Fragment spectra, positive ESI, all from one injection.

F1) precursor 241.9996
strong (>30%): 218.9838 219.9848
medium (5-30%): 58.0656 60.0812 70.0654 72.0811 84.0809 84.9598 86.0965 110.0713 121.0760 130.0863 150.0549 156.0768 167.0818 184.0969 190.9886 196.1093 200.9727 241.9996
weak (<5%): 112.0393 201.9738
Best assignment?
Reads as inorganic or metal-containing ion. This scan alone may not settle the call. RT = 16 s

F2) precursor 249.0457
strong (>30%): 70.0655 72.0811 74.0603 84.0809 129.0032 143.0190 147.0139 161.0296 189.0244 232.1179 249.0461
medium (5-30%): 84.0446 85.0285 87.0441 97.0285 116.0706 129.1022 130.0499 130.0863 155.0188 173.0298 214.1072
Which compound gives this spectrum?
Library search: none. No confident formula. Precursor loses C2H4O2 to 189.0244. RT = 17 s

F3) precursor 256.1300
strong (>30%): 84.0809 [C5H10N+] 110.0713 [C5H8N3+] 114.0550 [C5H8NO2+] 124.0393 [C6H6NO2+] 126.0550 [C6H8NO2+] 130.0863 [C6H12NO2+] 155.0815 [C7H11N2O2+] 256.1285 [C11H18N3O4+ (precursor)]
medium (5-30%): 69.0338 [C4H5O+] 70.0655 [C4H8N+] 72.0810 [C4H10N+] 73.0288 [C3H5O2+] 83.0605 [C4H7N2+] 85.0285 [C4H5O2+] 86.0964 [C5H12N+] 97.0285 [C5H5O2+] 97.0761 [C5H9N2+] 116.0710 [C5H10NO2+] 123.0552 [C6H7N2O+] 156.0755 196.0723 [C8H10N3O3+ loss of C3H8O] 210.1256
Which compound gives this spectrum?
Tentative composition C11H18N3O4+. Class: Carboxylic acids and derivatives. This scan alone may not settle the call. RT = 19 s

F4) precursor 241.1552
strong (>30%): 241.1545 [C12H21N2O3+ (precursor)]
medium (5-30%): 70.0654 [C4H8N+] 72.0811 [C4H10N+] 84.0809 [C5H10N+] 110.0713 126.0547 [C6H8NO2+] 130.0862 [C6H12NO2+] 140.0340 [C6H6NO3+] 150.0553 152.0705 [C8H10NO2+ loss of C4H11NO] 196.1098 [C11H16O3+•] 224.0905
weak (<5%): 58.0656 [C3H8N+] 84.0445 [C4H6NO+] 85.0285 [C4H5O2+] 86.0965 [C5H12N+] 112.0395 [C5H6NO2+] 121.0762 [C7H9N2+] 129.1021 [C6H13N2O+] 130.0498 [C5H8NO3+] 156.0769 167.0816 [C8H11N2O2+ loss of C4H10O]
What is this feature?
Tentative composition C12H21N2O3+. This scan alone may not settle the call. RT = 20 s

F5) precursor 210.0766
strong (>30%): 210.0762 [C10H12NO4+ (precursor)]
medium (5-30%): 70.0654 [C4H8N+] 72.0447 [C3H6NO+] 72.0811 84.0445 [C4H6NO+] 84.0809 86.0965 87.0442 [C4H7O2+] 96.0444 [C5H6NO+] 97.0284 [C5H5O2+] 124.0393 [C6H6NO2+ loss of C4H6O2] 126.0549 [C6H8NO2+ loss of C4H4O2] 129.1023 130.0864 137.0709 147.1126 150.0547 [C8H8NO2+ loss of C2H4O2] 164.0703 [C9H10NO2+ loss of CH2O2] 166.0501 [C8H8NO3+ loss of C2H4O] 175.1190 183.0765
weak (<5%): 114.0551 [C5H8NO2+ loss of C5H4O2]
Annotation?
Composition C10H12NO4+; not identified further. RT = 20 s

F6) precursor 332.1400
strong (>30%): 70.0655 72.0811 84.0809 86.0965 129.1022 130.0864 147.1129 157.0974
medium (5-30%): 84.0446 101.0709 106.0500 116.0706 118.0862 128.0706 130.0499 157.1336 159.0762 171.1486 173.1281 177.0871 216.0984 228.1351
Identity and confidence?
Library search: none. No confident formula. By mass alone: 130.0499 C5H8NO3+, 118.0862 C5H12NO2+, 116.0706 C5H10NO2+, 106.0500 C3H8NO3+, 101.0709 C4H9N2O+, 86.0965 C5H12N+, 84.0809 C5H10N+, 84.0446 C4H6NO+, 72.0811 C4H10N+, 70.0655 C4H8N+. RT = 21 s

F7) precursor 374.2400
strong (>30%): 70.0654 [C4H8N+] 84.0809 [C5H10N+] 86.0965 [C5H12N+] 129.1022 [C6H13N2O+] 130.0863 [C6H12NO2+] 147.1128 [C6H15N2O2+] 200.1394 [C9H18N3O2+] 374.2395 [C16H32N5O5+ (precursor)]
medium (5-30%): 72.0811 [C4H10N+] 84.0446 [C4H6NO+] 85.0287 [C4H5O2+] 102.0551 [C4H8NO2+] 116.0708 [C5H10NO2+] 126.0550 [C6H8NO2+] 128.0707 [C6H10NO2+] 130.0498 [C5H8NO3+] 147.0763 [C5H11N2O3+] 175.1192 [C6H15N4O2+] 183.1128 [C9H15N2O2+] 201.1237 [C9H17N2O3+] 212.0909 [C10H14NO4+] 260.1972 [C12H26N3O3+]
What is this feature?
Tentatively asparagylleucyllysine, CC(C)CC(NC(=O)C(N)CC(N)=O)C(=O)NC(CCCCN)C(=O)O or a related isomer (C16H31N5O5, [M+H]+). Class: Polypeptides. RT = 21 s.
Structure candidates for C16H31N5O5 [M+H]+, most likely first: asparagylleucyllysine, CC(C)CC(NC(=O)C(N)CC(N)=O)C(=O)NC(CCCCN)C(=O)O: 20%; asparagylisoleucyllysine, CCC(C)C(NC(=O)C(N)CC(N)=O)C(=O)NC(CCCCN)C(=O)O: 7%; none of these: 73%

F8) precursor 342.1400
strong (>30%): 70.0654 84.0809 127.0390 [C6H7O3+]
medium (5-30%): 83.0494 [C5H7O+] 84.0445 85.0285 [C4H5O2+] 97.0284 [C5H5O2+] 99.0442 [C5H7O2+] 101.0710 110.0714 116.0706 129.1022 130.0862 145.0495 [C6H9O4+] 147.0762 147.1127 156.0769 211.1078 226.1194 227.1030 244.1290 326.1707
What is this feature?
Composition C12H24NO10+; not identified further. This scan alone may not settle the call. RT = 22 s

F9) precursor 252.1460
strong (>30%): 60.0449 [C2H6NO+] 70.0654 [C4H8N+] 72.0811 [C4H10N+] 84.0445 [C4H6NO+] 84.0809 [C5H10N+] 86.0965 [C5H12N+] 104.1070 [C5H14NO+] 129.1022 [C6H13N2O+] 130.0863 [C6H12NO2+] 136.0617 [C5H6N5+] 175.1190 [C6H15N4O2+ loss of C5H3N]
medium (5-30%): 74.0603 [C3H8NO+] 105.0659 [C3H9N2O2+] 110.0713 [C5H8N3+] 116.0707 [C5H10NO2+] 136.0756 [C8H10NO+] 137.0460 [C5H5N4O+] 147.1130 [C6H15N2O2+] 150.0550 [C8H8NO2+] 158.0922 [C6H12N3O2+ loss of C5H6N2] 187.1439 252.1430 [C11H18N5O2+ (precursor)]
Identity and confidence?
Tentative composition C11H18N5O2+. Another ion of the same compound would help confirm this. RT = 22 s

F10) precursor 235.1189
strong (>30%): 235.1195 [C11H15N4O2+ (precursor)]
medium (5-30%): 60.0449 [C2H6NO+] 70.0655 [C4H8N+ pyrrolinium (proline/pyrrolidine immonium)] 72.0812 [C4H10N+] 84.0445 [C4H6NO+] 84.0809 [C5H10N+] 86.0966 [C5H12N+] 87.0999 110.0713 [C5H8N3+ histidine immonium] 116.0707 [C5H10NO2+] 126.0550 [C6H8NO2+] 138.0550 [C7H8NO2+ loss of C4H7N3] 144.0655 162.1024 [C9H12N3+ loss of C2H3NO2] 166.0612 [C7H8N3O2+ loss of C4H7N] 186.0767 190.1438 204.0872
weak (<5%): 129.1022 130.0863 [C6H12NO2+] 168.0654 207.1249 [C10H15N4O+ loss of CO]
Best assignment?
Likely Cyclo(his-pro), O=C1C(Cc2cnc[nH]2)N=C(O)C2CCCN12 (C11H14N4O2, [M+H]+). This scan alone may not settle the call. RT = 22 s.
Structure candidates for C11H14N4O2 [M+H]+, most likely first: Cyclo(his-pro), O=C1C(Cc2cnc[nH]2)N=C(O)C2CCCN12: 71%; none of these: 29%

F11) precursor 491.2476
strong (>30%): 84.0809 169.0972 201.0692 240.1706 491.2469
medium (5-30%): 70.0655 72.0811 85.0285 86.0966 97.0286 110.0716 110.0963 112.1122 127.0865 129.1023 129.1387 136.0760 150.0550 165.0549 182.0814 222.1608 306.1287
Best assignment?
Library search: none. No confident formula. By mass alone: 129.1387 C7H17N2+, 112.1122 C7H14N+, 110.0963 C7H12N+, 86.0966 C5H12N+, 85.0285 C4H5O2+, 84.0809 C5H10N+, 72.0811 C4H10N+, 70.0655 C4H8N+. RT = 22 s

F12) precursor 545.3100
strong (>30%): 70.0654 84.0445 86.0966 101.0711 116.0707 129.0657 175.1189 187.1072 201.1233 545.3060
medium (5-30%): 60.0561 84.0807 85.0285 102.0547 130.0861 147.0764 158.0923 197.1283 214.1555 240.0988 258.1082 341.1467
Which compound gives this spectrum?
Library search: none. No confident formula. By mass alone: 129.0657 C5H9N2O2+, 116.0707 C5H10NO2+, 102.0547 C4H8NO2+, 101.0711 C4H9N2O+, 86.0966 C5H12N+, 85.0285 C4H5O2+, 84.0807 C5H10N+, 84.0445 C4H6NO+, 70.0654 C4H8N+. RT = 24 s

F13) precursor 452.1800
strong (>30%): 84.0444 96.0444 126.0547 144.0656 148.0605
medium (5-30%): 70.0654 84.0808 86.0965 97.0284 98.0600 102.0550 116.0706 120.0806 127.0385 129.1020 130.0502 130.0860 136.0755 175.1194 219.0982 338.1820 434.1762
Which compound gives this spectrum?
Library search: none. Ranked ion formulas (unconfirmed): C24H26N3O6+, score 0.10. By mass alone: 144.0656 C6H10NO3+, 130.0502 C5H8NO3+, 120.0806 C8H10N+, 116.0706 C5H10NO2+, 102.0550 C4H8NO2+, 86.0965 C5H12N+, 84.0808 C5H10N+, 84.0444 C4H6NO+, 70.0654 C4H8N+. RT = 25 s

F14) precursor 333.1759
strong (>30%): 60.0448 [C2H6NO+] 70.0654 [C4H8N+] 72.0810 [C4H10N+] 84.0809 [C5H10N+] 86.0965 [C5H12N+] 105.0658 [C3H9N2O2+] 130.0862 [C6H12NO2+] 173.1284 [C8H17N2O2+] 216.0975 [C8H14N3O4+]
medium (5-30%): 84.0444 [C4H6NO+] 110.0712 [C5H8N3+] 116.0705 [C5H10NO2+] 118.0862 [C5H12NO2+] 129.1020 [C6H13N2O+] 133.0603 [C4H9N2O3+] 147.1126 [C6H15N2O2+] 151.0390 [C8H7O3+] 152.0706 [C8H10NO2+] 159.0916 [C10H11N2+] 171.1492 [C9H19N2O+] 179.0337 [C9H7O4+] 201.1232 [C9H17N2O3+]
Which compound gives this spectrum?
C13H25N4O6+; most likely C13H24N4O6 as [M+H]+. No structure assigned. This scan alone may not settle the call. RT = 25 s.
Structure candidates for C13H24N4O6 [M+H]+, most likely first: CC(NC(=O)CNC(=O)C(N)C(C)C)C(=O)NC(CO)C(=O)O (in silico): 13%; none of these: 87%

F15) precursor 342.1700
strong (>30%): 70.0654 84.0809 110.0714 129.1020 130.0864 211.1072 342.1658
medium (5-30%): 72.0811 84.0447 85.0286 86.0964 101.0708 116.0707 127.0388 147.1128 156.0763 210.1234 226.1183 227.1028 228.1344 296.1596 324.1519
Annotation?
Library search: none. No confident formula. By mass alone: 116.0707 C5H10NO2+, 101.0708 C4H9N2O+, 86.0964 C5H12N+, 85.0286 C4H5O2+, 84.0809 C5H10N+, 84.0447 C4H6NO+, 72.0811 C4H10N+, 70.0654 C4H8N+. RT = 25 s

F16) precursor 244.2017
strong (>30%): 70.0654 [C4H8N+] 72.0810 [C4H10N+] 84.0809 [C5H10N+] 86.0965 [C5H12N+] 100.0756 [C5H10NO+] 114.0913 [C6H12NO+] 130.0862 [C6H12NO2+] 244.2017 [C12H26N3O2+ (precursor)]
medium (5-30%): 84.0446 [C4H6NO+] 115.0866 [C5H11N2O+] 116.0707 [C5H10NO2+] 128.0704 [C6H10NO2+] 128.1067 [C7H14NO+] 129.1022 [C6H13N2O+] 147.1130 [C6H15N2O2+ loss of C6H11N] 152.0704 175.1190 182.0808 183.0292 198.0762 198.1124 226.0716
Best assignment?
Tentative composition C12H26N3O2+. RT = 26 s

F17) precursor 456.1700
strong (>30%): 456.1708 [C17H31N5NaO4S2+ (precursor)]
medium (5-30%): 70.0654 [C4H8N+] 84.0808 [C5H10N+] 279.1794 390.2114 [C17H29N5NaO4+ loss of H2S2]
weak (<5%): 51.0009 61.0287 [C2H5O2+] 72.0810 [C4H10N+] 84.0443 [C4H6NO+] 86.0966 [C5H12N+] 102.0544 [C4H8NO2+] 110.0712 [C5H8N3+] 115.0865 [C5H11N2O+] 116.0707 [C5H10NO2+] 128.9307 130.0862 [C6H12NO2+] 156.0771 [C6H10N3O2+] 281.1971 [C14H25N4O2+] 303.1781 [C14H24N4NaO2+] 345.1393 391.2111 413.7836
Best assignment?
C17H31N5NaO4S2+; most likely C17H31N5O4S2 as [M+Na]+. No structure assigned. Another ion of the same compound would help confirm this. RT = 27 s

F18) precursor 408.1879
strong (>30%): 120.0808 [C8H10N+] 147.0763 [C5H11N2O3+]
medium (5-30%): 84.0445 [C4H6NO+] 84.0808 [C5H10N+] 101.0710 [C4H9N2O+] 121.0842 130.0499 [C5H8NO3+] 217.0972 [C12H13N2O2+] 227.0659 [C9H11N2O5+] 244.0924 [C9H14N3O5+] 245.0928 [C13H13N2O3+] 261.1190 [C9H17N4O5+] 262.1188 [C13H16N3O3+]
weak (<5%): 70.0654 86.0965 130.0863 [C6H12NO2+] 133.0608 185.0557 226.0820 [C9H12N3O4+] 346.1411 391.1594 [C18H23N4O6+ loss of NH3] 408.1862 [C18H26N5O6+ (precursor)]
Which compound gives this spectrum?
[M+H]+ of C18H25N5O6; probably Phe-Asn-Gln, NC(=O)CCC(NC(=O)C(CC(N)=O)NC(=O)C(N)Cc1ccccc1)C(=O)O or a near isomer. Class: Polypeptides. RT = 27 s.
Structure candidates for C18H25N5O6 [M+H]+, most likely first: Phe-Asn-Gln, NC(=O)CCC(NC(=O)C(CC(N)=O)NC(=O)C(N)Cc1ccccc1)C(=O)O: 76%; none of these: 24%

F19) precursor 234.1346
strong (>30%): 70.0654 [C4H8N+] 112.0869
medium (5-30%): 57.0704 [C4H9+] 71.0688 72.0811 [C4H10N+] 74.0603 [C3H8NO+] 84.0808 [C5H10N+] 86.0965 [C5H12N+] 98.0601 [C5H8NO+] 110.0713 116.0708 [C5H10NO2+] 118.0864 [C5H12NO2+] 120.0809 [C8H10N+] 128.0703 [C6H10NO2+] 130.0861 [C6H12NO2+] 134.0812 [C5H12NO3+] 179.1069 216.1232 [C10H18NO4+ loss of H2O] 234.1338 [C10H20NO5+ (precursor)]
weak (<5%): 132.0114 136.0753 144.1023 [C7H14NO2+ loss of C3H6O3]
Which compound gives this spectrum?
C10H20NO5+; most likely C10H19NO5 as [M+H]+. No structure assigned. This scan alone may not settle the call. RT = 30 s

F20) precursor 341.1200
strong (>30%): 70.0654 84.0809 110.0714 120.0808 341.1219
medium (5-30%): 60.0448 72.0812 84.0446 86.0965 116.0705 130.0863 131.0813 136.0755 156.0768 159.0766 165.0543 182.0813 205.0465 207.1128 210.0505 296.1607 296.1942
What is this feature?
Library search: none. Ranked ion formulas (unconfirmed): C12H17N6O6+, score 0.15. By mass alone: 131.0813 C5H11N2O2+, 120.0808 C8H10N+, 116.0705 C5H10NO2+, 86.0965 C5H12N+, 84.0809 C5H10N+, 84.0446 C4H6NO+, 72.0812 C4H10N+, 70.0654 C4H8N+, 60.0448 C2H6NO+. RT = 32 s

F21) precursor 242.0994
strong (>30%): 242.1000 [C9H17NNaO5+ (precursor)]
medium (5-30%): 70.0654 [C4H8N+] 72.0810 [C4H10N+] 83.0605 84.0445 [C4H6NO+] 84.0808 [C5H10N+] 86.0965 [C5H12N+] 112.0368 [C3H7NNaO2+] 129.1028 130.0864 [C6H12NO2+] 132.1017 [C6H14NO2+] 153.0526 [C6H10NaO3+ loss of C3H7NO2] 165.0911 175.1183 178.0864 197.1281 224.0903 [C9H15NNaO4+ loss of H2O]
weak (<5%): 110.0710 129.0658 187.1439 194.9437 196.1445
What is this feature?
[M+Na]+ of C9H17NO5; best candidate, uncertain: pantothenic acid, CC(C)(CO)C(O)C(=O)NCCC(=O)O. RT = 34 s.
Structure candidates for C9H17NO5 [M+Na]+, most likely first: pantothenic acid, CC(C)(CO)C(O)C(=O)NCCC(=O)O: 63%; none of these: 37%

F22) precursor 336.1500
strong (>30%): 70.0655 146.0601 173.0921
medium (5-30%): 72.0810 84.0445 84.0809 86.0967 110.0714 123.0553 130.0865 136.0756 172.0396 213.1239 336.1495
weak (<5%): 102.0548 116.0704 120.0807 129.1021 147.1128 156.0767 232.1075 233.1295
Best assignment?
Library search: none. No confident formula. By mass alone: 86.0967 C5H12N+, 84.0809 C5H10N+, 84.0445 C4H6NO+, 72.0810 C4H10N+, 70.0655 C4H8N+. RT = 35 s

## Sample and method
Source: Mus musculus
Acquired on: Q Exactive
Preparation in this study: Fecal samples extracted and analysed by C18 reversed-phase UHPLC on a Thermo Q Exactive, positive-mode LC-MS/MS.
Strain: C57BL/6N
Material: feces
Medium: regular chow diet
Method: C18 RP UHPLC, Q Exactive, positive mode
Latitude and longitude as deposited: 42.06 N, 87.67 W
Treatment: control (no sleep disruption)
Time: before sleep disruption
Study: ONR MouseStudy
MassIVE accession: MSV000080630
